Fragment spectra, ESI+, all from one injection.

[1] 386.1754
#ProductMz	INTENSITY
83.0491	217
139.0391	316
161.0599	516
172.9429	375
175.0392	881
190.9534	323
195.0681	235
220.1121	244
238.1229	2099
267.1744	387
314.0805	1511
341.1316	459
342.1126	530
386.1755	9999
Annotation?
Formula candidates: C25H24NO3+ (score 0.69, explains 73%). Assuming C25H24NO3+: peaks explained: 342.1126 C22H16NO3+, 314.0805 C20H12NO3+, 238.1229 C16H16NO+, 220.1121 C16H14N+, 175.0392 C10H7O3+, 161.0599 C10H9O2+, 139.0391 C7H7O3+, 83.0491 C5H7O+. RT 9.9 min.

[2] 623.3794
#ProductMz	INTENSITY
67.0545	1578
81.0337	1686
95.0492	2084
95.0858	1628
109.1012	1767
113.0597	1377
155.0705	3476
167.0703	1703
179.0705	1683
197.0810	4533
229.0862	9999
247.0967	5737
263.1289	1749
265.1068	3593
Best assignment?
Formula candidates: C34H55O10+ (score 0.74, explains 100%). Assuming C34H55O10+: assigned ions: 265.1068 C14H17O5+, 263.1289 C15H19O4+, 247.0967 C14H15O4+, 229.0862 C14H13O3+, 197.0810 C10H13O4+, 179.0705 C10H11O3+, 167.0703 C9H11O3+, 155.0705 C8H11O3+, 113.0597 C6H9O2+, 109.1012 C8H13+, 95.0858 C7H11+, 95.0492 C6H7O+, 81.0337 C5H5O+, 67.0545 C5H7+. RT 10.0 min.

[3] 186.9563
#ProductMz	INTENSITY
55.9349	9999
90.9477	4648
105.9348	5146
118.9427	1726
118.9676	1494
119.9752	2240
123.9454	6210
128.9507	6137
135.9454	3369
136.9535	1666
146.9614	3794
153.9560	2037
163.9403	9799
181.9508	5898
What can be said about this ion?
Likely inorganic or metal-containing ion. (p = 0.80). RT 10.0 min.

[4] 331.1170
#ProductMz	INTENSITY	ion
83.0493	3437	C5H7O+
109.0647	268
111.0440	205
121.1012	240
135.0810	263
139.0390	9999	C7H7O3+
140.0426	366
163.0757	425	C10H11O2+
167.0703	697	C9H11O3+
212.0326	285
227.0552	5361	C10H11O6+
228.0589	276
230.0428	442
235.0959	340
Identity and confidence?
Likely formula C18H18O6 ([M+H]+, ion C18H19O6+). (p = 0.85). RT 10.0 min.

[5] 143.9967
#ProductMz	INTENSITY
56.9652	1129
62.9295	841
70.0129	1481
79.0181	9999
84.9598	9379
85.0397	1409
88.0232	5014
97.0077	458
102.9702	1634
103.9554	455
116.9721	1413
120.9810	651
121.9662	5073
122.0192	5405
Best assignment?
Low-mass fragments fit 79.0181 C5H3O+. RT 10.0 min.

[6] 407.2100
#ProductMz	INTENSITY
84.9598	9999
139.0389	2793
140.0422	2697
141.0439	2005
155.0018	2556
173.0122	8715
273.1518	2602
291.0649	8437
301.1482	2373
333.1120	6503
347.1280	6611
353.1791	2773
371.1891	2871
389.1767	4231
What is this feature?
Losses from the precursor: 2 H2O to 371.1891, 3 H2O to 353.1791. Low-mass fragments fit 139.0389 C7H7O3+. RT 10.0 min.

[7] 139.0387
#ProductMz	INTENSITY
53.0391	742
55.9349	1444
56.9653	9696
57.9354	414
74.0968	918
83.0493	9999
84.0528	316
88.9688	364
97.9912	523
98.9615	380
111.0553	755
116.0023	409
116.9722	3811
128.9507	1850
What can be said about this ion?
Ion formula probably C7H7O3+. Much of the strong signal is not assigned to this ion. RT 10.1 min.

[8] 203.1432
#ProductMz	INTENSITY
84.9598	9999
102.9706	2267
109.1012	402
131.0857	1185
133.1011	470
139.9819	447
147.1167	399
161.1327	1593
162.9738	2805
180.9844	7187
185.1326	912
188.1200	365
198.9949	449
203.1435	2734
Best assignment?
Ion formula probably C14H19O+. Much of the strong signal is not assigned to this ion. RT 10.1 min.

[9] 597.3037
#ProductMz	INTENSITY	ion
67.0546	1553	C5H7+
69.0702	1045	C5H9+
81.0700	2903	C6H9+
83.0856	813	C6H11+
93.0700	933	C7H9+
95.0856	2278	C7H11+
98.9841	1708	H4O4P+
107.0858	776	C8H11+
109.1011	1048	C8H13+
121.1013	733	C9H13+
155.0105	3154	C3H8O5P+
263.2364	883	C18H31O+
337.2735	9999	C21H37O3+
338.2771	1465
Best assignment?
Tentatively the lipid LPI 18:2 (C27H49O12P, [M+H]+). (p = 0.64). RT 10.1 min.

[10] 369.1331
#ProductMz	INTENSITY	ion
69.0702	5820	C5H9+
153.0184	668	C7H5O4+
241.0490	288
267.0653	235
269.0450	410	C15H9O5+
285.0753	4436	C16H13O5+ (loss of C5H8O)
286.0467	669
286.0787	444
301.0700	9999	C16H13O6+ (loss of C5H8)
302.0733	987
313.0698	2927	C17H13O6+ (loss of C4H8)
314.0734	324
369.1331	2112	C21H21O6+ (precursor)
Annotation?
[M+H]+ of C21H20O6; probably COc1c(O)cc(-c2coc3cc(O)cc(O)c3c2=O)cc1CC=C(C)C or a near isomer. Likely class: Isoflavonoids. (p = 0.77). RT 10.1 min.
Ranked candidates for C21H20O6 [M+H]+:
COc1c(O)cc(-c2coc3cc(O)cc(O)c3c2=O)cc1CC=C(C)C 13%
2'-Deoxypiscerythrone, COc1cc(-c2coc3cc(O)cc(O)c3c2=O)cc(CC=C(C)C)c1O 3%
something else 84%

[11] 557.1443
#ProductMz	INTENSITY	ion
52.9194	211
62.9099	243
130.9803	251
242.0562	292
272.0669	595	C15H12O5+•
273.0713	376
315.0625	439
458.0961	479
484.0812	580	C27H16O9+•
513.1111	367
525.1193	464	C30H21O9+ (loss of CH4O)
542.1188	1228	C30H22O10+•
557.1446	9999	C31H25O10+ (precursor)
Annotation?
Likely formula C31H24O10 ([M+H]+, ion C31H25O10+). This scan alone may not settle the call. (p = 0.91). RT 10.1 min.
Ranked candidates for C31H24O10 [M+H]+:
COc1cc(OC)c2c(c1)c(-c1c(OC)c3c(cc(O)c4c(O)cc(C)oc43)cc1=O)c(O)c1c(=O)cc(C)oc12 18%
Aurasperone D, COc1cc(O)c2c(O)c3c(=O)cc(C)oc3c(-c3c(OC)cc4cc5oc(C)cc(=O)c5c(O)c4c3OC)c2c1 18%
COc1cc(OC)c2c(O)c3c(=O)cc(C)oc3cc2c1-c1c(OC)c2c(cc(O)c3c(O)cc(C)oc32)cc1=O 3%
8'-O-demythylisonigerone, COc1cc(OC)c2c(O)c3c(=O)cc(C)oc3c(-c3c(O)c4c(O)cc(C)oc4c4c(OC)cc(=O)cc34)c2c1 3%
something else 58%

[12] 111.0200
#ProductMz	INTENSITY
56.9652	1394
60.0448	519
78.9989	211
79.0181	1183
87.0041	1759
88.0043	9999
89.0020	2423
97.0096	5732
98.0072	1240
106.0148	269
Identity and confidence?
Unknown. RT 10.1 min.

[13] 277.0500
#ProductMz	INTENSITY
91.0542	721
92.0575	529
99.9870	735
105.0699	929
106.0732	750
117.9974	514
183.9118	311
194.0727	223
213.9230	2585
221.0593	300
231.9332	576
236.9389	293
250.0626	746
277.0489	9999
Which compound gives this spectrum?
Likely inorganic or metal-containing ion. This scan alone may not settle the call. (p = 0.78). RT 10.2 min.

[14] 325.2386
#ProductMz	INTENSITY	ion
67.0546	5727	C5H7+
71.0495	5693	C4H7O+
81.0700	9999	C6H9+
93.0699	9169	C7H9+
95.0857	6415	C7H11+
105.0700	7485	C8H9+
107.0854	5703	C8H11+
119.0855	6108	C9H11+
121.1011	8271	C9H13+
131.0858	6093	C10H11+
133.1012	9301	C10H13+
145.1013	5878	C11H13+
147.1168	8881	C11H15+
284.2220	7572
Identity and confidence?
Likely formula C19H32O4 ([M+H]+, ion C19H33O4+). (p = 0.85). RT 10.2 min.

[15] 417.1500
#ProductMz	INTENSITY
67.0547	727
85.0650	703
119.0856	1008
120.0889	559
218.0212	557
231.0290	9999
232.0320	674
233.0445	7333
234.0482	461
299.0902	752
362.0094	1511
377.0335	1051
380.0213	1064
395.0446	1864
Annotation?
Low-mass fragments fit 119.0856 C9H11+, 85.0650 C5H9O+, 67.0547 C5H7+. RT 10.2 min.

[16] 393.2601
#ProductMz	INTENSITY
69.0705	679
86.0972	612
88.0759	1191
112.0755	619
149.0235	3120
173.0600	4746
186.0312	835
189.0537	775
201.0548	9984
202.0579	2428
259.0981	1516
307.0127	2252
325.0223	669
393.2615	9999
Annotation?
Low-mass fragments fit 88.0759 C4H10NO+, 86.0972 C5H12N+, 69.0705 C5H9+. RT 10.3 min.

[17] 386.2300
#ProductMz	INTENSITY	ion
81.0701	787	C6H9+
83.0496	1481	C5H7O+
86.0966	8232	C5H12N+
87.0553	776
95.0856	1786	C7H11+
125.0972	1099
135.0440	4516	C8H7O2+
139.0391	1742	C7H7O3+
159.0809	767	C11H11O+
165.0549	4790	C9H9O3+
193.0868	1655	C11H13O3+
225.1278	898	C16H17O+
229.0859	835	C14H13O3+
386.2328	9999	C23H32NO4+ (precursor)
Identity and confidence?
Ion formula probably C23H32NO4+. (p = 0.59). RT 10.3 min.

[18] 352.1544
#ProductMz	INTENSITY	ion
237.0554	202
279.1019	220
289.0856	312
307.0143	1316
307.0961	9999	C19H15O4+ (loss of C2H7N)
308.0992	1263
325.0232	1286
What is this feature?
Ion formula probably C21H22NO4+. (p = 0.72). RT 10.3 min.

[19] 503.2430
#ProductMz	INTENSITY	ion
137.0598	6625	C8H9O2+
151.0755	9999	C9H11O2+
165.0912	1924	C10H13O2+
171.0804	1263	C12H11O+
175.0755	2112	C11H11O2+
188.0833	887
189.0911	2422	C12H13O2+
201.0911	814	C13H13O2+
203.1067	7519	C13H15O2+
226.0991	1308	C15H14O2+•
241.1224	7929	C16H17O2+
313.1423	825	C19H21O4+
365.1754	1178	C23H25O4+
503.2432	947	C31H35O6+ (precursor)
Identity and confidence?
Ion formula probably C31H35O6+. (p = 0.59). RT 10.4 min.

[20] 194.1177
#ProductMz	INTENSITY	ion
58.0656	1900	C3H8N+
95.0492	469	C6H7O+ (loss of C5H9NO)
105.0701	434	C8H9+ (loss of C3H7NO2)
107.0492	418	C7H7O+ (loss of C4H9NO)
118.0413	500
124.0520	229
133.0650	761	C9H9O+ (loss of C2H7NO)
135.0441	5546	C8H7O2+ (loss of C3H9N)
136.0475	232
148.9771	246
150.0679	313
165.0914	406	C10H13O2+ (loss of CH3N)
167.0703	542
194.1177	9999	C11H16NO2+ (precursor)
What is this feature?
[M]+ of C11H16NO2; best candidate, uncertain: (4-carboxyphenyl)methyl-trimethylazanium, C[N+](C)(C)Cc1ccc(C(=O)O)cc1. (p = 0.52). RT 10.4 min.
Ranked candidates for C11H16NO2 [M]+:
(4-carboxyphenyl)methyl-trimethylazanium, C[N+](C)(C)Cc1ccc(C(=O)O)cc1 52%
(3-carboxyphenyl)methyl-trimethylazanium, C[N+](C)(C)Cc1cccc(C(=O)O)c1 6%
something else 42%

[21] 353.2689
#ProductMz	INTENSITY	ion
67.0546	5097	C5H7+
81.0701	6972	C6H9+
93.0700	5302	C7H9+
95.0856	6786	C7H11+
107.0856	4323	C8H11+
109.1013	3589	C8H13+
121.1013	4926	C9H13+
131.0857	2673	C10H11+
135.1169	3986	C10H15+
149.1327	3359	C11H17+
163.1483	2866	C12H19+
173.1327	2561	C13H17+
243.2107	4477	C18H27+
261.2213	9999	C18H29O+ (loss of C3H8O3)
Which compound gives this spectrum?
Tentatively the lipid MG 18:3 (C21H36O4, [M+H]+). (p = 0.57). RT 10.4 min.

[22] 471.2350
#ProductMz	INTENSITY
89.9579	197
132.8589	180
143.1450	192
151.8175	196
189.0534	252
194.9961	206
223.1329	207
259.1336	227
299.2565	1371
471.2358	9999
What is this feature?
Composition C25H36NaO7+; not identified further. Another ion of the same compound would help confirm this. RT 10.4 min.

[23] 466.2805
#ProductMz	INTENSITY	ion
151.0756	9999	C9H11O2+
152.0788	247
163.0755	1002	C10H11O2+
165.0910	1233	C10H13O2+
166.0628	313
177.0912	2181	C11H13O2+
181.0861	4648	C10H13O3+
191.1068	1597	C12H15O2+
193.0872	309
203.1062	294
207.1024	713	C12H15O3+
354.1815	1080	C22H26O4+•
370.1767	3257	C22H26O5+•
385.2013	6454	C23H29O5+ (loss of C2H11NO2)
What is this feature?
[M+NH4]+ of C25H36O7; best candidate, uncertain: COCC(Cc1ccc(OC)c(OC)c1)C(COC)Cc1cc(OC)c(OC)c(OC)c1. (p = 0.66). RT 10.4 min.
Ranked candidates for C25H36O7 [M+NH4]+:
COCC(Cc1ccc(OC)c(OC)c1)C(COC)Cc1cc(OC)c(OC)c(OC)c1 66%
something else 34%

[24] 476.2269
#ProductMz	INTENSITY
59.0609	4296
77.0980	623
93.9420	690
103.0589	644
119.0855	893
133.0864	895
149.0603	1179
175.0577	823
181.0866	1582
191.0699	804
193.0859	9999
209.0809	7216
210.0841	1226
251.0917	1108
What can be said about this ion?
Low-mass fragments fit 133.0864 C6H13O3+, 119.0855 C9H11+, 59.0609 C2H7N2+. Formula candidates: C24H31N5NaO4+ (score 0.15, explains 79%). RT 10.4 min.

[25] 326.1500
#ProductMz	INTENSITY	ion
69.0703	336
137.0235	3767	C7H5O3+
138.0268	567
147.0443	2314	C9H7O2+
148.0477	478
163.0391	527	C9H7O3+
211.0755	531	C14H11O2+
239.0706	324
257.0808	9999	C13H11N3O3+•
258.0844	3064
Which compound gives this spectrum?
Ion formula probably C18H20N3O3+. (p = 0.56). RT 10.4 min.

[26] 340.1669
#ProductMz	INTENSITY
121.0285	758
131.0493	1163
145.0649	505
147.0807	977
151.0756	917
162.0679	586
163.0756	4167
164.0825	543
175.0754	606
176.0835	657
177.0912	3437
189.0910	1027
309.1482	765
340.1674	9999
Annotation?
Formula candidates: C19H22N3O3+ (score 0.12, explains 100%). RT 10.5 min.

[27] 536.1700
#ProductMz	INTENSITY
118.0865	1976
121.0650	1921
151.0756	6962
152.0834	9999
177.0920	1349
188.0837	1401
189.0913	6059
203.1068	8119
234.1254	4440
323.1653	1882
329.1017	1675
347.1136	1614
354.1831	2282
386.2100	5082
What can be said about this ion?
Low-mass fragments fit 121.0650 C8H9O+, 118.0865 C5H12NO2+. Formula candidates: C24H30N3O9S+ (score 0.18, explains 93%). RT 10.5 min.

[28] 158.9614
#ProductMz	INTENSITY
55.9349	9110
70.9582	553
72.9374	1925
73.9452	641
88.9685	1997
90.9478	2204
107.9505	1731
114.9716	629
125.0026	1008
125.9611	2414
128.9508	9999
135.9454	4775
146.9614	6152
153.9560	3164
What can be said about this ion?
Likely inorganic or metal-containing ion. (p = 0.80). RT 10.5 min.

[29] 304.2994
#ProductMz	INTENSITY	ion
58.0656	1586	C3H8N+
91.0543	4758	C7H7+
92.0575	157
203.1066	245
212.2375	2724	C14H30N+ (loss of C7H8)
213.2408	223
226.8932	220
231.1018	421
233.1169	380
287.1639	7651
304.2993	9999	C21H38N+ (precursor)
Annotation?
[M]+ of C21H38N; probably Benzododecinium, CCCCCCCCCCCC[N+](C)(C)Cc1ccccc1 or a near isomer. (p = 0.86). RT 10.6 min.
Ranked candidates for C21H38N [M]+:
Benzododecinium, CCCCCCCCCCCC[N+](C)(C)Cc1ccccc1 86%
something else 14%

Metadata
Mass spectrometer: Q-Exactive plus
This injection: run type: standard; method: MS1 resolution 17K, TOP8; dose: concentration level 1; material: NIH standard mixture
Project: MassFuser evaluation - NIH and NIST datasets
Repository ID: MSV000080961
